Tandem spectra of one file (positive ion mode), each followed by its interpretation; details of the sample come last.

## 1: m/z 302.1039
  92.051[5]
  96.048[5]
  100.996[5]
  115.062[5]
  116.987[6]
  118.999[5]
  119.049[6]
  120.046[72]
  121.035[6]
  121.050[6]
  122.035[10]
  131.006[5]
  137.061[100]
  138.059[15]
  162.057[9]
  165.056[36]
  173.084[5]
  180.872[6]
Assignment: Tentative composition C16H16NO5+. RT = 4.9 min.
Peak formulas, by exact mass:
  165.056 C9H9O3+
  137.061 C8H9O2+
  120.046 C7H6NO+
  119.049 C8H7O+
  118.999 C3H3O5+
  92.051 C6H6N+

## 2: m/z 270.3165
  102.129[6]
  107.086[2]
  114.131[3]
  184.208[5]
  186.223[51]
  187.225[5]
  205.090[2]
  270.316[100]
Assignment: Tentative composition C18H40N+. RT = 5.0 min.
Peak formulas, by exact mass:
  270.316 precursor
  186.223 C12H28N+ (C6H12 lost)
  184.208 C12H26N+ (C6H14 lost)
  102.129 C6H16N+

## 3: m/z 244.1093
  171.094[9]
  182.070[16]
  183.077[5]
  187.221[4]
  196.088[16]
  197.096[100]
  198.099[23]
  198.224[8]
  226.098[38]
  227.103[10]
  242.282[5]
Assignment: Ion C13H14N3O2+, likely [M+H]+ of C13H13N3O2; structure open. RT = 5.1 min.
Peak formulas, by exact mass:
  226.098 C13H12N3O+ (H2O lost)
  196.088 C12H10N3+ (CH4O2 lost)
  182.070 C11H8N3+ (C2H6O2 lost)

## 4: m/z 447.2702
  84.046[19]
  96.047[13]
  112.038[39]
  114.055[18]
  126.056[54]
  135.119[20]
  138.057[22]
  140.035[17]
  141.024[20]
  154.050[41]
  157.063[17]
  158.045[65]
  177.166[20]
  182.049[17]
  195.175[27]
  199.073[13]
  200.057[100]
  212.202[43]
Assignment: Fragments with one fitting formula: 135.119 C10H15+, 84.046 C4H6NO+. RT = 5.1 min

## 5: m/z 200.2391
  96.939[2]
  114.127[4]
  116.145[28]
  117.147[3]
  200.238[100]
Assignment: Ion formula C13H30N+; adduct and structure open. A better scan would help confirm this. RT = 5.1 min.
Peak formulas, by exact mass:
  200.238 precursor
  116.145 C7H18N+ (C6H12 lost)
  114.127 C7H16N+ (C6H14 lost)

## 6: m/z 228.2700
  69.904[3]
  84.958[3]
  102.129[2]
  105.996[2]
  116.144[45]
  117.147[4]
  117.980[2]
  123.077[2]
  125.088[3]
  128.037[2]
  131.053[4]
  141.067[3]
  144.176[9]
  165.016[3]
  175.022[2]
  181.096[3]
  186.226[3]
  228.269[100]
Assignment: Ion formula C15H34N+; adduct and structure open. Likely class: Organonitrogen compounds. A better scan would help confirm this. RT = 5.2 min.
Peak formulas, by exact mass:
  228.269 precursor
  144.176 C9H22N+ (C6H12 lost)
  116.144 C7H18N+
  102.129 C6H16N+

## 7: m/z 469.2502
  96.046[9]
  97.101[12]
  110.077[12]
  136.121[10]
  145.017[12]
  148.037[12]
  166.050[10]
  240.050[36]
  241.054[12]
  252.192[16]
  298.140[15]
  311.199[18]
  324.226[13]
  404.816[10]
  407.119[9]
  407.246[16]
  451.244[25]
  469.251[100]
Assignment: Precursor loses H2O to 451.244. Fragments with one fitting formula: 97.101 C7H13+. RT = 5.2 min

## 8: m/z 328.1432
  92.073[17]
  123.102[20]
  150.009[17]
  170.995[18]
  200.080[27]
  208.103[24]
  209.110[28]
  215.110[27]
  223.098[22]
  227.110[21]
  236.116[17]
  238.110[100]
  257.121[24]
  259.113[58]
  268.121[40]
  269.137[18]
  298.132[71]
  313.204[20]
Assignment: Precursor loses CH2O to 298.132, C2H4O2 to 268.121. Fragments with one fitting formula: 92.073 C3H10NO2+. RT = 5.2 min

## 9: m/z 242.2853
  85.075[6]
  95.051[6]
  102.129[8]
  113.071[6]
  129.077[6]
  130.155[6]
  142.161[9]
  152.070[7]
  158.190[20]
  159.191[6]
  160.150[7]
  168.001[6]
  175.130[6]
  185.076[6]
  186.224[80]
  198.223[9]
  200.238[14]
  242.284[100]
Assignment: Tentative composition C16H36N+. Likely class: Organonitrogen compounds. RT = 5.3 min.
Peak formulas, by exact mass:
  242.284 precursor
  200.238 C13H30N+ (C3H6 lost)
  198.223 C13H28N+ (C3H8 lost)
  186.224 C12H28N+ (C4H8 lost)
  158.190 C10H24N+ (C6H12 lost)
  142.161 C9H20N+
  102.129 C6H16N+

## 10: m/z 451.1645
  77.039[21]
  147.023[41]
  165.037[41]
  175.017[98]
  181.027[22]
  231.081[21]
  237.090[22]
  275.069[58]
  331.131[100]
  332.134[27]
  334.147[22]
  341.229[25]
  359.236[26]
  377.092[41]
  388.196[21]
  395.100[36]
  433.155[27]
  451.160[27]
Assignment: Precursor loses H2O to 433.155, C4H8 to 395.100. RT = 5.3 min

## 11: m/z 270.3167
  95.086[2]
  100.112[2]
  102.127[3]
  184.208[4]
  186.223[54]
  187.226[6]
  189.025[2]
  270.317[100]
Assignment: Tentative composition C18H40N+. Likely class: Organonitrogen compounds. RT = 5.5 min.
Peak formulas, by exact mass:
  270.317 precursor
  186.223 C12H28N+ (C6H12 lost)
  184.208 C12H26N+ (C6H14 lost)
  102.127 C6H16N+
  100.112 C6H14N+

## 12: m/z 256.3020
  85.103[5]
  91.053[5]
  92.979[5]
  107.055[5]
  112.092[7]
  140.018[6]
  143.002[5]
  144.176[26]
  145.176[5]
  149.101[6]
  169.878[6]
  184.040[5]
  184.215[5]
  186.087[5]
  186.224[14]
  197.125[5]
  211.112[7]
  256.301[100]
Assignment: Tentative composition C17H38N+. A better scan would help confirm this. RT = 5.5 min

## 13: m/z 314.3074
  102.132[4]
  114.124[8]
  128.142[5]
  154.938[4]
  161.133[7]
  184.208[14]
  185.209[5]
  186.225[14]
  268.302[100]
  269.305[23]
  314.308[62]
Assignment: Ion C19H40NO2+, likely [M+H]+ of C19H39NO2; structure open. A better scan would help confirm this. RT = 5.5 min.
Peak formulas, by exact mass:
  314.308 precursor
  268.302 C18H38N+ (CH2O2 lost)
  184.208 C12H26N+
  161.133 C12H17+
  128.142 C8H18N+

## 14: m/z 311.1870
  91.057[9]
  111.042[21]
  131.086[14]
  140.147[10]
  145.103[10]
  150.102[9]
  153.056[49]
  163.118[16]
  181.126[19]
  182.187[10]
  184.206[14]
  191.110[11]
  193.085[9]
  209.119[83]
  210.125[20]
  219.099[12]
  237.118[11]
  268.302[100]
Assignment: Ion formula C17H27O5+; adduct and structure open. A better scan would help confirm this. Much of the strong signal is not assigned to this ion. RT = 5.6 min

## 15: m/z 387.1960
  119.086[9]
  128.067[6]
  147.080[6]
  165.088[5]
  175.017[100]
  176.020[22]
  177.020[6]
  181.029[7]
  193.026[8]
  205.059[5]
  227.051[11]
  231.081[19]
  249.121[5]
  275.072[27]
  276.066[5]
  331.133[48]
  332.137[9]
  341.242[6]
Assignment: Tentative composition C19H32O6P+. RT = 5.8 min

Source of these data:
Source given for the study: environmental samples
Mass spectrometer: maXis
Preparation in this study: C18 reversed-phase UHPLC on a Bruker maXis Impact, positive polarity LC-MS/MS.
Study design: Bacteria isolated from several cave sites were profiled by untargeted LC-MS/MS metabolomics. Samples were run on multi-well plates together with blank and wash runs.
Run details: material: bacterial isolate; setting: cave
Dataset: Cave Bacteria Metabolic Profiling
MassIVE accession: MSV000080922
